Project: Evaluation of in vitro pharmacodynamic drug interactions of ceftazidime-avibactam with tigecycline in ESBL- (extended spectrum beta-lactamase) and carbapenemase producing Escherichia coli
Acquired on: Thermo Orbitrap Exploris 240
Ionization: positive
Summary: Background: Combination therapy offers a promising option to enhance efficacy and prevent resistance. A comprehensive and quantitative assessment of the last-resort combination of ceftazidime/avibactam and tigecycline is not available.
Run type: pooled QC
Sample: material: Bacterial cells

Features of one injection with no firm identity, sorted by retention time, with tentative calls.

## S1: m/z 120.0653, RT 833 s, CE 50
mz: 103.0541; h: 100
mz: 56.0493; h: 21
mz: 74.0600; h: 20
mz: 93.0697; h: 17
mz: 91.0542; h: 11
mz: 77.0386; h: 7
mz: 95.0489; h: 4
The ion is C4H10NO3+.

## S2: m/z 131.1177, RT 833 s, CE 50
mz: 85.0839; h: 100
mz: 86.0964; h: 49; annotation: C5H12N+ (CH3NO lost)
mz: 69.0698; h: 27; annotation: C5H9+ (CH6N2O lost)
mz: 114.0913; h: 22; annotation: C6H12NO+ (NH3 lost)
mz: 84.0806; h: 20; annotation: C5H10N+ (CH5NO lost)
mz: 103.0544; h: 16
mz: 58.0286; h: 16; annotation: C2H4NO+ (C4H11N lost)
mz: 46.0288; h: 12; annotation: CH4NO+ (C5H11N lost)
mz: 131.1174; h: 10; annotation: C6H15N2O+ (precursor)
mz: 72.0808; h: 7; annotation: C4H10N+ (C2H5NO lost)
mz: 70.0648; h: 6; annotation: C4H8N+ (C2H7NO lost)
mz: 41.0387; h: 5; annotation: C3H5+ (C3H10N2O lost)
mz: 71.0684; h: 5
mz: 85.0479; h: 4
The ion is C6H15N2O+. Class: Carboxylic acids and derivatives.

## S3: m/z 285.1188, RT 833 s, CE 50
mz: 110.0711; h: 100; annotation: C5H8N3+ (C6H9NO5 lost)
mz: 84.0445; h: 15; annotation: C4H6NO+
mz: 111.1046; h: 12
mz: 270.2361; h: 12
C11H17N4O5+; most likely C11H16N4O5 as [M+H]+. No structure assigned. Class: Carboxylic acids and derivatives.
Possible structures for C11H16N4O5 [M+H]+ (probability): Histidylglutamic acid, NC(Cc1c[nH]cn1)C(=O)NC(CCC(=O)O)C(=O)O (0.44) | gamma-Glu-His, NC(CCC(=O)NC(Cc1cnc[nH]1)C(=O)O)C(=O)O (0.12) | NC(CCC(=O)NC(Cc1ncc[nH]1)C(=O)O)C(=O)O (in silico) (0.03) | something else (0.41)

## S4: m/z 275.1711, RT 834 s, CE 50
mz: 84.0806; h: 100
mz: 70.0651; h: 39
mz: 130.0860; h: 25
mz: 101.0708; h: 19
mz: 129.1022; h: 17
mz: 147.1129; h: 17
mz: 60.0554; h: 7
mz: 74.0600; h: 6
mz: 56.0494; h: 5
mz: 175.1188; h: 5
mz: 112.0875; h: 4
Low-mass fragments fit 147.1129 C6H15N2O2+, 130.0860 C6H12NO2+, 129.1022 C6H13N2O+, 101.0708 C4H9N2O+, 84.0806 C5H10N+, 74.0600 C3H8NO+, 70.0651 C4H8N+. Often a marker: 84.0806 (lysine or pipecolate immonium), 70.0651 (proline immonium); isomers are possible. No formula scored well. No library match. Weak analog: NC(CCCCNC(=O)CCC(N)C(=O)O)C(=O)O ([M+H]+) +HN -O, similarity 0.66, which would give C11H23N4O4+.

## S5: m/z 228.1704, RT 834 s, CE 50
mz: 211.1449; h: 100
mz: 127.0866; h: 53; annotation: C6H11N2O+ (C5H11NO lost)
mz: 84.0808; h: 50; annotation: C5H10N+ (C6H12N2O2 lost)
mz: 72.0806; h: 48; annotation: C4H10N+ (C7H12N2O2 lost)
mz: 70.0650; h: 40; annotation: C4H8N+ (C7H14N2O2 lost)
mz: 82.0651; h: 33; annotation: C5H8N+ (C6H14N2O2 lost)
mz: 183.1497; h: 29; annotation: C10H19N2O+ (CH3NO lost)
mz: 228.1702; h: 24; annotation: C11H22N3O2+ (precursor)
mz: 99.0916; h: 23; annotation: C5H11N2+ (C6H11NO2 lost)
mz: 85.0404; h: 20; annotation: C3H5N2O+ (C8H17NO lost)
mz: 183.1127; h: 19; annotation: C9H15N2O2+ (C2H7N lost)
The ion is C11H22N3O2+. Class: Carboxylic acids and derivatives.
Possible structures for C11H21N3O2 [M+H]+ (probability): 3-(4-aminobutyl)-6-propan-2-ylpiperazine-2,5-dione, CC(C)C1NC(=O)C(CCCCN)NC1=O (in silico) (0.10) | something else (0.90)

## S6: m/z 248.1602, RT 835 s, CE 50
mz: 84.0806; h: 100; annotation: C5H10N+ (C5H12N2O4 lost)
mz: 74.0599; h: 10; annotation: C3H8NO+ (C7H14N2O3 lost)
mz: 129.1022; h: 9; annotation: C6H13N2O+ (C4H9NO3 lost)
mz: 130.0861; h: 8; annotation: C6H12NO2+ (C4H10N2O2 lost)
mz: 147.1127; h: 6; annotation: C6H15N2O2+ (C4H7NO2 lost)
mz: 56.0494; h: 5; annotation: C3H6N+ (C7H16N2O4 lost)
Likely Thr-Lys, CC(O)C(N)C(=O)NC(CCCCN)C(=O)O or a close isomer (C10H21N3O4, [M+H]+). Class: Carboxylic acids and derivatives.
Possible structures for C10H21N3O4 [M+H]+ (probability): Thr-Lys, CC(O)C(N)C(=O)NC(CCCCN)C(=O)O (0.73) | something else (0.27)

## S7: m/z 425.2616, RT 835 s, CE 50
mz: 70.0650; h: 100; annotation: C4H8N+
mz: 110.0712; h: 53; annotation: C5H8N3+
mz: 156.0767; h: 33; annotation: C6H10N3O2+
mz: 112.0867; h: 32; annotation: C5H10N3+
mz: 225.1708; h: 27; annotation: C11H21N4O+
mz: 288.2032; h: 26; annotation: C12H26N5O3+ (C6H7N3O lost)
mz: 271.1761; h: 16; annotation: C12H23N4O3+ (C6H10N4O lost)
mz: 425.2651; h: 14; annotation: C18H33N8O4+ (precursor)
mz: 262.1505; h: 10; annotation: C9H20N5O4+ (C9H13N3 lost)
mz: 95.0605; h: 8; annotation: C5H7N2+
mz: 60.0556; h: 8
mz: 157.1087; h: 8; annotation: C6H13N4O+
mz: 60.0444; h: 7; annotation: C2H6NO+
mz: 175.1188; h: 7; annotation: C6H15N4O2+
mz: 86.0965; h: 7; annotation: C5H12N+
mz: 140.0819; h: 6; annotation: C6H10N3O+
mz: 115.0865; h: 5; annotation: C5H11N2O+
mz: 408.2368; h: 5
mz: 270.1924; h: 5; annotation: C12H24N5O2+ (C6H9N3O2 lost)
mz: 138.1283; h: 5; annotation: C9H16N+
mz: 98.0598; h: 5; annotation: C5H8NO+
mz: 242.1974; h: 4; annotation: C11H24N5O+ (C7H9N3O3 lost)
[M+H]+ of C18H32N8O4; a weak lead is CC(C)CC(NC(=O)C(N)CCCN=C(N)N)C(=O)NC(Cc1cnc[nH]1)C(=O)O or something close to it. Class: Polypeptides.
Possible structures for C18H32N8O4 [M+H]+ (probability): CC(C)CC(NC(=O)C(N)CCCN=C(N)N)C(=O)NC(Cc1cnc[nH]1)C(=O)O (0.13) | CCC(C)C(NC(=O)C(N)CCCN=C(N)N)C(=O)NC(Cc1cnc[nH]1)C(=O)O (0.06) | something else (0.81)

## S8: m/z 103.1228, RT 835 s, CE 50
mz: 86.0963; h: 100; annotation: C5H12N+ (NH3 lost)
mz: 69.0698; h: 9
mz: 95.1198; h: 6
mz: 56.0495; h: 6; annotation: C3H6N+ (C2H9N lost)
mz: 77.0384; h: 5
Likely Cadaverine, NCCCCCN (C5H14N2, [M+H]+). Class: Organonitrogen compounds.
Possible structures for C5H14N2 [M+H]+ (probability): Cadaverine, NCCCCCN (0.86) | something else (0.14)

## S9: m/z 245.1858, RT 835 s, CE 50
mz: 86.0963; h: 100; annotation: C5H12N+ (C7H13NO3 lost)
mz: 70.0650; h: 47; annotation: C4H8N+ (C8H17NO3 lost)
mz: 60.0556; h: 7
mz: 69.0699; h: 6; annotation: C5H9+ (C7H16N2O3 lost)
mz: 175.1195; h: 5
[M+H]+ of C12H24N2O3; a weak lead is H-Leu-Ile-OH, CCC(C)C(NC(=O)C(N)CC(C)C)C(=O)O or something close to it. Class: Carboxylic acids and derivatives.

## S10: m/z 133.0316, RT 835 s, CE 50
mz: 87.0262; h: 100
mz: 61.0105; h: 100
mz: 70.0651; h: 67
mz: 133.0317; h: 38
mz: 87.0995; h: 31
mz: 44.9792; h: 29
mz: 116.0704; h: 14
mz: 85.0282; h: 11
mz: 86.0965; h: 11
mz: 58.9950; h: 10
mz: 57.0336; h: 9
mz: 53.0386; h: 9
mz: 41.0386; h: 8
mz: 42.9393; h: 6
Mass differences fit CH2O2 to 87.0262. Low-mass fragments fit 85.0282 C4H5O2+, 57.0336 C3H5O+, 53.0386 C4H5+, 41.0386 C3H5+. No formula scored well. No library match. The spectrum may be mixed.

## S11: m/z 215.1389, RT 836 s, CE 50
mz: 70.0649; h: 100; annotation: C4H8N+ (C6H11NO3 lost)
Likely H-Pro-Val-OH, CC(C)C(NC(=O)C1CCCN1)C(=O)O or a close isomer (C10H18N2O3, [M+H]+). Class: Carboxylic acids and derivatives.
Possible structures for C10H18N2O3 [M+H]+ (probability): H-Pro-Val-OH, CC(C)C(NC(=O)C1CCCN1)C(=O)O (0.77) | something else (0.23)

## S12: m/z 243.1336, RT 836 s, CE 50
mz: 110.0711; h: 100
mz: 98.0965; h: 78; annotation: C6H12N+ (C5H7NO4 lost)
mz: 84.0807; h: 49; annotation: C5H10N+ (C6H9NO4 lost)
mz: 156.0770; h: 28
mz: 86.0961; h: 23; annotation: C5H12N+ (C6H7NO4 lost)
mz: 84.0444; h: 19; annotation: C4H6NO+ (C7H13NO3 lost)
mz: 98.0601; h: 18; annotation: C5H8NO+ (C6H11NO3 lost)
mz: 70.0652; h: 17; annotation: C4H8N+ (C7H11NO4 lost)
mz: 129.1052; h: 13
The ion is C11H19N2O4+. A better scan would help confirm this. The spectrum may be mixed.

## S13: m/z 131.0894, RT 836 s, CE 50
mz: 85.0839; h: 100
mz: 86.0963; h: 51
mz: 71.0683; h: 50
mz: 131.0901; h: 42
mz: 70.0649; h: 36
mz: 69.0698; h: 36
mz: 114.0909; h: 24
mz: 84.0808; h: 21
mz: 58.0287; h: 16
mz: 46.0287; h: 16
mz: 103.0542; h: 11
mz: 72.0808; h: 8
The ion is C6H12NO2+. What was isolated is the M+1 isotope of that ion. The spectrum may be mixed.

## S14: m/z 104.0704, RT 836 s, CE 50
mz: 56.0494; h: 100; annotation: C3H6N+ (CH4O2 lost)
mz: 61.0106; h: 58
mz: 58.0652; h: 9; annotation: C3H8N+ (CH2O2 lost)
mz: 104.0703; h: 9; annotation: C4H10NO2+ (precursor)
mz: 57.0334; h: 7; annotation: C3H5O+ (CH5NO lost)
C4H10NO2+; most likely C4H9NO2 as [M+H]+. No structure assigned.
Possible structures for C4H9NO2 [M+H]+ (probability): (3-aminooxetan-3-yl)methanol, NC1(CO)COC1 (0.11) | something else (0.89)

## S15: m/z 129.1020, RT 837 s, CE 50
mz: 84.0807; h: 100; annotation: C5H10N+ (CH3NO lost)
mz: 129.1021; h: 15; annotation: C6H13N2O+ (precursor)
mz: 70.0649; h: 13; annotation: C4H8N+ (C2H5NO lost)
mz: 56.0495; h: 5; annotation: C3H6N+ (C3H7NO lost)
C6H13N2O+; most likely C6H12N2O as [M+H]+. No structure assigned. Class: Carboxylic acids and derivatives.
Possible structures for C6H12N2O [M+H]+ (probability): NC1CCCCNC1=O (0.30) | 1-amino-2,2-dimethylcyclopropane-1-carboxamide, CC1(C)CC1(N)C(N)=O (0.03) | something else (0.67)
